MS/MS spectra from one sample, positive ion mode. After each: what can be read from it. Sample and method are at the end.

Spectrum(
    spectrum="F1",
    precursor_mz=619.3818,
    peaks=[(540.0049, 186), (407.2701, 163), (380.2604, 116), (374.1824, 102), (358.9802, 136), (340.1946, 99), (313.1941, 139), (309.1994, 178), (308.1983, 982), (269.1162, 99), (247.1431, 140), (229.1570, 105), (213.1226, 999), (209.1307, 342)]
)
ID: Likely formula C31H50N6O7 ([M+H]+, ion C31H51N6O7+). This scan alone may not settle the call. Retention 194 s.
Peak assignments: m/z 407.2701 C26H35N2O2+ | m/z 374.1824 C18H24N5O4+ | m/z 313.1941 C24H25+ | m/z 269.1162 C17H17O3+ | m/z 247.1431 C14H19N2O2+ | m/z 229.1570 C14H19N3+• | m/z 213.1226 C10H17N2O3+

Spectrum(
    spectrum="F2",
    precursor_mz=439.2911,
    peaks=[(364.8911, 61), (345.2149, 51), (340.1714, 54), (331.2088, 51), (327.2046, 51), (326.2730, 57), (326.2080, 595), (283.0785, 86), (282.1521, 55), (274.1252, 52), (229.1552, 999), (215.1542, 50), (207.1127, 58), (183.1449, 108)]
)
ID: Likely formula C22H38N4O5 ([M+H]+, ion C22H39N4O5+). Retention 195 s.
Peak assignments: m/z 326.2080 C16H28N3O4+ | m/z 229.1552 C11H21N2O3+ | m/z 215.1542 C14H19N2+ | m/z 207.1127 C11H15N2O2+
Ranked candidates for C22H38N4O5 [M+H]+: 0.07 CC(C)CC(N)C(=O)N1CCCC1C(=O)N1CCCC1C(=O)NC(CC(C)C)C(=O)O | 0.05 CCC(C)C(N)C(=O)N1CCCC1C(=O)N1CCCC1C(=O)NC(C(=O)O)C(C)CC (in silico) | 0.03 CCC(C)C(N)C(=O)N1CCCC1C(=O)N1CCCC1C(=O)NC(CC(C)C)C(=O)O (in silico) | 0.85 other

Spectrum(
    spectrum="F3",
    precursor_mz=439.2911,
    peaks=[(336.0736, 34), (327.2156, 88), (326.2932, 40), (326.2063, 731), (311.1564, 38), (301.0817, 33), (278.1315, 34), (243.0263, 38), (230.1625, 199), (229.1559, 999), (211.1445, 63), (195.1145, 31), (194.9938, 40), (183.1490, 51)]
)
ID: Ion formula probably C22H39N4O5+. This scan alone may not settle the call. Retention 196 s.

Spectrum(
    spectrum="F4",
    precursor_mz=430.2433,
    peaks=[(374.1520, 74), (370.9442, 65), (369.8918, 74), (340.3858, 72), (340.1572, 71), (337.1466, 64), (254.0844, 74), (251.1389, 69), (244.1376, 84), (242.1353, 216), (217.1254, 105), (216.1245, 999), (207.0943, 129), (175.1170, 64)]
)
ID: Ion formula probably C21H36NO8+. This scan alone may not settle the call. Retention 199 s.

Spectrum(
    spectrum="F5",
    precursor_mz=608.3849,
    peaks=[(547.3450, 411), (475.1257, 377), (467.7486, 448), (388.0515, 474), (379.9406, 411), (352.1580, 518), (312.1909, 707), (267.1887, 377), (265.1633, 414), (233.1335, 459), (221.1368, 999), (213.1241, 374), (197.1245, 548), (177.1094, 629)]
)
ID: Ion formula probably C26H58NO14+. This scan alone may not settle the call. Some main peaks are unassigned, so the spectrum may be mixed. Retention 202 s.

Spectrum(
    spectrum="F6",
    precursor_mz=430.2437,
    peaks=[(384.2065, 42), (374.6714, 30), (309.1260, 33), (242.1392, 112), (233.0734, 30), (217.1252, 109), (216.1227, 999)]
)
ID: [M+H]+ of C21H35NO8; best candidate, uncertain: COC(=O)CCC(=O)OCCN1C(C)(C)CC(OC(=O)CCC(=O)OC)CC1(C)C. This scan alone may not settle the call. Retention 204 s.
Peak assignments: m/z 242.1392 C12H20NO4+ | m/z 216.1227 C10H18NO4+
Ranked candidates for C21H35NO8 [M+H]+: 0.63 COC(=O)CCC(=O)OCCN1C(C)(C)CC(OC(=O)CCC(=O)OC)CC1(C)C | 0.37 other

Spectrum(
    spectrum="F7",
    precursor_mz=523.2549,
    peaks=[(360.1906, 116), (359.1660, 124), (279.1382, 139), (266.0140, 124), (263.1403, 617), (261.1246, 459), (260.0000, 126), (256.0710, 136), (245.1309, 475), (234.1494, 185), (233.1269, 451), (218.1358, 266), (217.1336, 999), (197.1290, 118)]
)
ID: Ion formula probably C28H35N4O6+. Retention 205 s.
Peak assignments: m/z 360.1906 C19H26N3O4+ | m/z 359.1660 C27H21N+• | m/z 279.1382 C19H19O2+ | m/z 263.1403 C17H17N3+• | m/z 261.1246 C17H15N3+• | m/z 256.0710 C13H10N3O3+ | m/z 234.1494 C14H20NO2+ | m/z 217.1336 C13H17N2O+ | m/z 197.1290 C10H17N2O2+

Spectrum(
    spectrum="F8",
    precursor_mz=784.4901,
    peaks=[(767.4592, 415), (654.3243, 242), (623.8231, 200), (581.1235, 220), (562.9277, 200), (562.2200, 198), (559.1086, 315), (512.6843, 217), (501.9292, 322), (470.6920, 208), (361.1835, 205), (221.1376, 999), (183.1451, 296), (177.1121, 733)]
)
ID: Ion formula probably C34H74NO18+. Some main peaks are unassigned, so the spectrum may be mixed. Retention 220 s.

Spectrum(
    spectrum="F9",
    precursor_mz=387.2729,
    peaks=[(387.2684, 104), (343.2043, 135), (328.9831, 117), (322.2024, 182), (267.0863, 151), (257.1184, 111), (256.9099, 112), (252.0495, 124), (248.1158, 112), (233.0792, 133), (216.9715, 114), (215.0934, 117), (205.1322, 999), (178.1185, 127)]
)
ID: Ion formula probably C20H36N4NaO2+. This scan alone may not settle the call. Retention 221 s.

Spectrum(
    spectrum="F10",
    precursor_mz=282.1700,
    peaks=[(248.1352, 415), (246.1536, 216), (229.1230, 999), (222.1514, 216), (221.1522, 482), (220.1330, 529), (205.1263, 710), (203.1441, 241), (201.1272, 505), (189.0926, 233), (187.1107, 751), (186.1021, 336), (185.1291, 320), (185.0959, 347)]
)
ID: Likely formula C15H23NO4 ([M+H]+, ion C15H24NO4+). Retention 240 s.

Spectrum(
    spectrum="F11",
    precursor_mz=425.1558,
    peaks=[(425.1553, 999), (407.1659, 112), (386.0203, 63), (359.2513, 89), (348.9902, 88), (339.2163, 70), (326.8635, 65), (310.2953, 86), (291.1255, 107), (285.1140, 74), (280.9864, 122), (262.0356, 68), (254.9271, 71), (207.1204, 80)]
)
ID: Ion formula probably C22H26NaO7+. This scan alone may not settle the call. Retention 304 s.

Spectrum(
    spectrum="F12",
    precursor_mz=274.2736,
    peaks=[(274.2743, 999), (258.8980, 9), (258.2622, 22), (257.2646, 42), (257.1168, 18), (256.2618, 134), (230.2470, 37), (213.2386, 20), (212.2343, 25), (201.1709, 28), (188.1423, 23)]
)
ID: The ion is C16H36NO2+. This scan alone may not settle the call. Retention 319 s.

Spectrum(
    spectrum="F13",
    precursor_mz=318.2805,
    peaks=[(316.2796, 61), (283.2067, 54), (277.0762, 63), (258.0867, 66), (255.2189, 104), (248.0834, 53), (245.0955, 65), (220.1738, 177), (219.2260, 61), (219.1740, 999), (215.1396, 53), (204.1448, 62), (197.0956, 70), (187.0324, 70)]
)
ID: Ion formula probably C21H36NO+. This scan alone may not settle the call. Retention 326 s.
Peak assignments: m/z 219.1740 C15H23O+ loss of C6H13N

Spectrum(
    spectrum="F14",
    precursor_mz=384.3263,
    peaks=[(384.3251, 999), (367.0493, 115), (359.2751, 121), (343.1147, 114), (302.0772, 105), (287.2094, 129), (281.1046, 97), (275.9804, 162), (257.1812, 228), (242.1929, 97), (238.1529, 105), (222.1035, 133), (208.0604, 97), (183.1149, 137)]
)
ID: Ion formula probably C26H42NO+. This scan alone may not settle the call. Some main peaks are unassigned, so the spectrum may be mixed. Retention 336 s.

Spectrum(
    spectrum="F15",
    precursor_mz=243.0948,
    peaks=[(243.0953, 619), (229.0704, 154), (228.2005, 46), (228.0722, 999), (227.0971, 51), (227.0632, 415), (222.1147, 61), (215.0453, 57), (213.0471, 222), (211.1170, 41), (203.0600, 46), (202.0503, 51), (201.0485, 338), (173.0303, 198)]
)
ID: Tentative formulas, best first: C14H15N2S+, score 0.85. The first would be C14H14N2S as [M+H]+. If C14H15N2S+: fragment formulas: 227.0632 C13H11N2S+, 213.0471 C12H9N2S+, 201.0485 C11H9N2S+. Neutral losses: C3H6 to 201.0485. Retention 338 s.

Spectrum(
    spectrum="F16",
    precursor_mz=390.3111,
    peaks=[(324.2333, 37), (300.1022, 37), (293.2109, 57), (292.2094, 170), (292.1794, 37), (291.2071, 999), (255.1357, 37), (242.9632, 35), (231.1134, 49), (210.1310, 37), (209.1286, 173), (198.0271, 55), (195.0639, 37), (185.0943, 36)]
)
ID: Tentative formulas, best first: C23H40N3O2+, score 0.19. Retention 339 s.

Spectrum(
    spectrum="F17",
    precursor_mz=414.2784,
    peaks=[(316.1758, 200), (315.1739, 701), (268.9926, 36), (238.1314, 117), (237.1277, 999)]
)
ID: Tentative formulas, best first: C21H40N3O3S+, score 0.09. Retention 341 s.

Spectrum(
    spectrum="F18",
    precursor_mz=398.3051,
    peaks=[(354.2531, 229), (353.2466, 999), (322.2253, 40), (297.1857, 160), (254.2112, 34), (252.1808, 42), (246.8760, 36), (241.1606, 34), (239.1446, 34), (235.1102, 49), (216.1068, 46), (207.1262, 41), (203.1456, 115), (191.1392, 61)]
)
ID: Ion formula probably C26H40NO2+. Retention 346 s.
Peak assignments: m/z 353.2466 C24H33O2+ loss of C2H7N | m/z 297.1857 C20H25O2+

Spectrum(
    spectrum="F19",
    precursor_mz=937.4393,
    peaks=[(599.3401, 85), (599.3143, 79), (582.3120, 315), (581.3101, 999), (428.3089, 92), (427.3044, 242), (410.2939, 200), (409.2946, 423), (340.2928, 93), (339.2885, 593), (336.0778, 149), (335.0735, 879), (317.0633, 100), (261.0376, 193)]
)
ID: Ion formula probably C40H74O22P+. Retention 348 s.
Peak assignments: m/z 599.3401 C31H51O11+ | m/z 581.3101 C27H50O11P+ | m/z 427.3044 C24H43O6+ | m/z 410.2939 C24H43O3P+• | m/z 409.2946 C24H41O5+ | m/z 339.2885 C21H39O3+ | m/z 335.0735 C9H20O11P+ | m/z 317.0633 C9H18O10P+ | m/z 261.0376 C6H14O9P+

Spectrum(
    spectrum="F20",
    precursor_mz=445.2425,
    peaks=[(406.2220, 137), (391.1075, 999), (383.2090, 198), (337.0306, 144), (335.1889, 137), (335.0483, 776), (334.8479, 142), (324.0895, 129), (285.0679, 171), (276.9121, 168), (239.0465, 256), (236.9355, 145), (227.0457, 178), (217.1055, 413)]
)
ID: Ion formula probably C22H37O9+. This ion alone may not settle the call. Some main peaks are unassigned, so the spectrum may be mixed. Retention 355 s.

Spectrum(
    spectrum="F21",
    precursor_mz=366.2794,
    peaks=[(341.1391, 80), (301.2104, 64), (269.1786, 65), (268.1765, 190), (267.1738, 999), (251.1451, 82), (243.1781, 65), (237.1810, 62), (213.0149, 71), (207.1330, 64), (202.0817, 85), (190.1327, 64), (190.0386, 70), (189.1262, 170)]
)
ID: Ion formula probably C25H36NO+. Retention 356 s.
Peak assignments: m/z 267.1738 C19H23O+ loss of C6H13N | m/z 189.1262 C13H17O+

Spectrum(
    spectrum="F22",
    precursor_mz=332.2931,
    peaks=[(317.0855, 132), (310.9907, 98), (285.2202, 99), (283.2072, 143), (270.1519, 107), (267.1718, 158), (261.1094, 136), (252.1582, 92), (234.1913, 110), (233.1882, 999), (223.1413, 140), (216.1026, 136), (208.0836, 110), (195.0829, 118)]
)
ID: Ion formula probably C22H38NO+. This scan alone may not settle the call. Some main peaks are unassigned, so the spectrum may be mixed. Retention 356 s.

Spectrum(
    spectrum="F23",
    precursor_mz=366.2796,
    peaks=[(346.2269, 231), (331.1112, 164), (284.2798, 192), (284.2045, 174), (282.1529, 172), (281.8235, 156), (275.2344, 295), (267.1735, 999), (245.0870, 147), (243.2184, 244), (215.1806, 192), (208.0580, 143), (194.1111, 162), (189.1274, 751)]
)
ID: Ion formula probably C25H36NO+. This scan alone may not settle the call. Some main peaks are unassigned, so the spectrum may be mixed. Retention 356 s.

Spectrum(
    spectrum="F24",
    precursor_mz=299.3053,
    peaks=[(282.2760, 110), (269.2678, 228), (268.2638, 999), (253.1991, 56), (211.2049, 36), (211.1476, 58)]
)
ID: Likely formula C18H38N2O ([M+H]+, ion C18H39N2O+). This scan alone may not settle the call. Retention 358 s.
Peak assignments: m/z 268.2638 C17H34NO+ loss of CH5N

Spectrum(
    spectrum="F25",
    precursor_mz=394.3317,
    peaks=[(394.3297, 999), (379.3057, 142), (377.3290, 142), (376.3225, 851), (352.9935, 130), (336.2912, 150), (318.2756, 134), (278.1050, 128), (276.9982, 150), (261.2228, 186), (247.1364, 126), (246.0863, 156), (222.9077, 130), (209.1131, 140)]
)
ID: The ion is C24H44NO3+. Retention 360 s.

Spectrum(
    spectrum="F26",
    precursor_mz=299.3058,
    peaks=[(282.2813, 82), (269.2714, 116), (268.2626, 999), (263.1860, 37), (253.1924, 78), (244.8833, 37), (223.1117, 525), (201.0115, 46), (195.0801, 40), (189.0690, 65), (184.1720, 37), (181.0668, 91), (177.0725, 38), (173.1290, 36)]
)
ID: Ion formula probably C18H39N2O+. Retention 361 s.
Peak assignments: m/z 268.2626 C17H34NO+ loss of CH5N

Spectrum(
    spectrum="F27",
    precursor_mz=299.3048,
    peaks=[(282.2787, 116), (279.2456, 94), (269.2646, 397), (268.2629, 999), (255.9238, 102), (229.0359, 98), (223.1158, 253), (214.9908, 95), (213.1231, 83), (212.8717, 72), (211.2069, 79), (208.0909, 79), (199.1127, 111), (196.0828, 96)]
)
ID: Likely formula C18H38N2O ([M+H]+, ion C18H39N2O+). Retention 362 s.
Peak assignments: m/z 282.2787 C18H36NO+ loss of NH3 | m/z 268.2629 C17H34NO+ loss of CH5N

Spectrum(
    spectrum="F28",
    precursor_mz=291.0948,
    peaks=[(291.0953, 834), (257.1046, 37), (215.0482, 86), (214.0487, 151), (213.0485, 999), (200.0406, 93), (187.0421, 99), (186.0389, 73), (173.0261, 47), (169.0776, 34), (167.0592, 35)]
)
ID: Tentative formulas, best first: C18H15N2S+, score 0.21. Neutral losses: C6H6 to 213.0485. Retention 364 s.

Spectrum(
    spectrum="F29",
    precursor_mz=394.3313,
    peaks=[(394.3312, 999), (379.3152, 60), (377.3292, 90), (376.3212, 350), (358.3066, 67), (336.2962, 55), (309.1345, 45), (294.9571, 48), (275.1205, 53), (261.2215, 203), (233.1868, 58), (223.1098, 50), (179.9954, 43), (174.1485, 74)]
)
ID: The ion is C24H44NO3+. Retention 365 s.

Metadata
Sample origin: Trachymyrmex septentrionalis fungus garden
Acquired on: maXis
Study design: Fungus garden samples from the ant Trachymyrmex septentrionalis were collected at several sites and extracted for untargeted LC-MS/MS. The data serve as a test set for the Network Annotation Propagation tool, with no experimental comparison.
Material: fungus garden
Method: C18 reversed phase, ESI, maXis Q-TOF
Extract: dichloromethane/methanol
Project: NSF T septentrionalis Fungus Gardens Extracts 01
